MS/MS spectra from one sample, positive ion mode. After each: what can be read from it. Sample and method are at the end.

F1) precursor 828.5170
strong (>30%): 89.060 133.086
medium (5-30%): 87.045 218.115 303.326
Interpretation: C36H78NO19+; most likely C36H74O19 as [M+NH4]+. No structure assigned. Confidence 0.86. RT = 274 s.
Ranked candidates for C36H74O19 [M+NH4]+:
- OCCOCCOCCOCCOCCOCCOCCOCCOCCOCCOCCOCCOCCOCCOCCOCCOCCOCCO 0.48
- something else 0.52

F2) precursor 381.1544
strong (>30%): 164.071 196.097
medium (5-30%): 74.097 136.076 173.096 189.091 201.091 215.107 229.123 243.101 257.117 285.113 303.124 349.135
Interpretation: Precursor loses C6H12O6 to 201.091. C19H25O8+; most likely C19H24O8 as [M+H]+. No structure assigned. Confidence 0.82. RT = 280 s

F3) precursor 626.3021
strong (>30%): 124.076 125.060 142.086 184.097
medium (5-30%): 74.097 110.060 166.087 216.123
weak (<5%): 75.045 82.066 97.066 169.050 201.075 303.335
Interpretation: Fragments with one fitting formula: 166.087 C9H12NO2+, 142.086 C7H12NO2+, 125.060 C7H9O2+, 124.076 C7H10NO+, 110.060 C6H8NO+, 74.097 C4H12N+. Formula candidates: C27H48NO15+ 0.84. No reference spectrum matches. RT = 261 s

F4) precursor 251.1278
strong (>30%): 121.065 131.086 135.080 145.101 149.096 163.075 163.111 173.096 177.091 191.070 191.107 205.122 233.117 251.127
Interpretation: Precursor loses H2O to 233.117, CH2O2 to 205.122, C2H4O2 to 191.107. Fragments with one fitting formula: 149.096 C10H13O+, 145.101 C11H13+, 135.080 C9H11O+, 131.086 C10H11+, 121.065 C8H9O+. No confident formula. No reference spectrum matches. RT = 283 s

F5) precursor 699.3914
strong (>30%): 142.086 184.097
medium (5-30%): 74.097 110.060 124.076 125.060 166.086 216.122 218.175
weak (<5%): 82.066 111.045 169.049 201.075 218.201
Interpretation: Fragments with one fitting formula: 142.086 C7H12NO2+, 125.060 C7H9O2+, 124.076 C7H10NO+, 110.060 C6H8NO+. Formula candidates: C41H52FN4O5+ 0.51. Top candidate: [M+H]+ of C41H51FN4O5. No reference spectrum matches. RT = 261 s

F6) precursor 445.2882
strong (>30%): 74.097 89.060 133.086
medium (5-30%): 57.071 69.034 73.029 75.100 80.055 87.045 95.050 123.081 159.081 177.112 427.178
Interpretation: Fragments with one fitting formula: 133.086 C6H13O3+, 123.081 C8H11O+, 95.050 C6H7O+, 89.060 C4H9O2+, 87.045 C4H7O2+, 74.097 C4H12N+, 73.029 C3H5O2+. Possible markers: 133.086 (polyethylene glycol unit), 89.060 (polyethylene glycol unit). No confident formula. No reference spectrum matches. RT = 280 s

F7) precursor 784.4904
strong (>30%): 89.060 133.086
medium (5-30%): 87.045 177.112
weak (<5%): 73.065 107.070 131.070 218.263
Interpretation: [M+NH4]+ of C34H70O18, probably HO-PEG17-OH, OCCOCCOCCOCCOCCOCCOCCOCCOCCOCCOCCOCCOCCOCCOCCOCCOCCO. Class: Organooxygen compounds. Confidence 0.87. RT = 267 s.
Ranked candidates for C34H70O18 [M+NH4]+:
- HO-PEG17-OH, OCCOCCOCCOCCOCCOCCOCCOCCOCCOCCOCCOCCOCCOCCOCCOCCOCCO 0.87
- something else 0.13

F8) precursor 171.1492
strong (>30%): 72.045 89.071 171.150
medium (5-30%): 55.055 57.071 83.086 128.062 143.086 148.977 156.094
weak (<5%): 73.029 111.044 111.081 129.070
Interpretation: C9H19N2O+; most likely C9H18N2O as [M+H]+. No structure assigned. Confidence 0.89. RT = 283 s.
Ranked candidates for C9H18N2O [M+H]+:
- 3-Cyclohexyl-1,1-dimethylurea, CN(C)C(=O)NC1CCCCC1 0.24
- something else 0.76

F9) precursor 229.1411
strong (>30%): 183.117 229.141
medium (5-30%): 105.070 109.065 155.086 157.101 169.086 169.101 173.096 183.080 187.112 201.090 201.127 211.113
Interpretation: The ion is C10H22NaO4+. Another ion of the same compound would help confirm this. Some main peaks are unassigned, so the spectrum may be mixed. RT = 266 s

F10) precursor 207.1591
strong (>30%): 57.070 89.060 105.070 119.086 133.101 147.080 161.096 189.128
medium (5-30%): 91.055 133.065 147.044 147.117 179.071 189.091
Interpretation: The ion is C10H23O4+. This scan alone may not settle the call. RT = 266 s

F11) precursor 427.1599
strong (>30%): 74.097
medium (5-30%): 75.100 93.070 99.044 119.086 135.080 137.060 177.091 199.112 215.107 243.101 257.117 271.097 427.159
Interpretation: Fragments with one fitting formula: 137.060 C8H9O2+, 135.080 C9H11O+, 119.086 C9H11+, 99.044 C5H7O2+, 93.070 C7H9+, 74.097 C4H12N+. No confident formula. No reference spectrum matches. RT = 266 s

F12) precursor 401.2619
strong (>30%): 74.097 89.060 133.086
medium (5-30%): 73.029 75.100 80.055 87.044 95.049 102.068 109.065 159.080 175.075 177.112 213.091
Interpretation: Fragments with one fitting formula: 133.086 C6H13O3+, 109.065 C7H9O+, 95.049 C6H7O+, 89.060 C4H9O2+, 87.044 C4H7O2+, 74.097 C4H12N+, 73.029 C3H5O2+. Possible markers: 133.086 (polyethylene glycol unit), 89.060 (polyethylene glycol unit). No confident formula. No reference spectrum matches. RT = 267 s

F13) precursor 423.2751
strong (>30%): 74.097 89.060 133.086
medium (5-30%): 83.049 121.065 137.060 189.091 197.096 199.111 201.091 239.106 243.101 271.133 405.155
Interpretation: Fragments with one fitting formula: 133.086 C6H13O3+, 121.065 C8H9O+, 89.060 C4H9O2+, 83.049 C5H7O+, 74.097 C4H12N+. Possible markers: 133.086 (polyethylene glycol unit), 89.060 (polyethylene glycol unit). No confident formula. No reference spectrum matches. RT = 274 s

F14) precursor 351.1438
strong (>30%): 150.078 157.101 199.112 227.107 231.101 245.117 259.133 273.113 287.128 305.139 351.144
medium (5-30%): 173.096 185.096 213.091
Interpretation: Precursor loses CH2O2 to 305.139, CH2O2 + H2O to 287.128. C18H23O7+; most likely C18H22O7 as [M+H]+. No structure assigned. Confidence 0.95. RT = 277 s

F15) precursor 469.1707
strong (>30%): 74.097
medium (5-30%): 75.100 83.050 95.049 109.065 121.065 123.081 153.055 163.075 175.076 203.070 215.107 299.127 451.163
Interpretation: Precursor loses H2O to 451.163. Ion formula probably C22H29O11+. RT = 280 s

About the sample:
Source given for the study: environmental samples
MS platform: Q Exactive HF
Preparation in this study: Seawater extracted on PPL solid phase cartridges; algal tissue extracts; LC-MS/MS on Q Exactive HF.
Study design: Non-targeted LC-MS/MS of dissolved organic matter from kelp forest seawater (solid phase extracts) and of algal extracts from two sites. Water was sampled at benthos and mid-water positions along a series of numbered positions.
Sample metadata: extract: PPL solid phase extraction; water position: Mid_water; material: seawater dissolved organic matter; setting: kelp forest site 1
Data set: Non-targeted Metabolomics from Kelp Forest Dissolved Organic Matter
